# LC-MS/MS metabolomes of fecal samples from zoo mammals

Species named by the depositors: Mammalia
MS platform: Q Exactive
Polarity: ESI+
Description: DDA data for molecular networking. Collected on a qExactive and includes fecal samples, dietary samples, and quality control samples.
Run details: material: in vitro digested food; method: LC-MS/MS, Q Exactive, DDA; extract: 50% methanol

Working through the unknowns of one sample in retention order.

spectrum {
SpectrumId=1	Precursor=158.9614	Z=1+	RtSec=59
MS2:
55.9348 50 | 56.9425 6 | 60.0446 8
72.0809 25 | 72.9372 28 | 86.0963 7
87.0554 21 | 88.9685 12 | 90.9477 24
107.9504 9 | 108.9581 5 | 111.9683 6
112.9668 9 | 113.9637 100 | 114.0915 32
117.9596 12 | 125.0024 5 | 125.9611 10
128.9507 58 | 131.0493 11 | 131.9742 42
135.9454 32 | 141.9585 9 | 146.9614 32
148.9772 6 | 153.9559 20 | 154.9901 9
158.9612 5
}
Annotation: Likely inorganic or metal-containing ion. (p = 0.80)

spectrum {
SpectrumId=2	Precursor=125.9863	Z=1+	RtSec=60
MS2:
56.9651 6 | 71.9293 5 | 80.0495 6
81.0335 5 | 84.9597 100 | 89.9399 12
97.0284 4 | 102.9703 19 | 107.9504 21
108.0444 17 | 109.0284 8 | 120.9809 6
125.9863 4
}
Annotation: Likely inorganic or metal-containing ion. (p = 0.80)

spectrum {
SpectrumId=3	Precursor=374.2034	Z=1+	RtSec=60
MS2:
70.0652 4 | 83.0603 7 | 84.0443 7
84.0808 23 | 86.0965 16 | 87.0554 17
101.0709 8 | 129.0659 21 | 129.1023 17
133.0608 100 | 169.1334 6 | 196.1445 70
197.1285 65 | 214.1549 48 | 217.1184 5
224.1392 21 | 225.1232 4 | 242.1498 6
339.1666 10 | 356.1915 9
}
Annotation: Tentatively Gln-Leu-Asn, CC(C)CC(NC(=O)C(N)CCC(N)=O)C(=O)NC(CC(N)=O)C(=O)O or a related isomer (C15H27N5O6, [M+H]+). (p = 0.51).
Fragment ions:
  70.0652 = C4H8N+
  83.0603 = C4H7N2+
  84.0443 = C4H6NO+
  84.0808 = C5H10N+
  86.0965 = C5H12N+
  87.0554 = C3H7N2O+
  101.0709 = C4H9N2O+
  129.0659 = C5H9N2O2+
  129.1023 = C6H13N2O+
  133.0608 = C4H9N2O3+
  169.1334 = C9H17N2O+
  196.1445 = C10H18N3O+
  197.1285 = C10H17N2O2+
  214.1549 = C10H20N3O2+
  217.1184 = C9H17N2O4+
  224.1392 = C11H18N3O2+
  225.1232 = C11H17N2O3+
  242.1498 = C11H20N3O3+
  339.1666 = C15H23N4O5+
Chance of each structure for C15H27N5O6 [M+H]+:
  Gln-Leu-Asn, CC(C)CC(NC(=O)C(N)CCC(N)=O)C(=O)NC(CC(N)=O)C(=O)O: 0.25
  Gln-Ile-Asn, CCC(C)C(NC(=O)C(N)CCC(N)=O)C(=O)NC(CC(N)=O)C(=O)O: 0.04
  none of these: 0.71
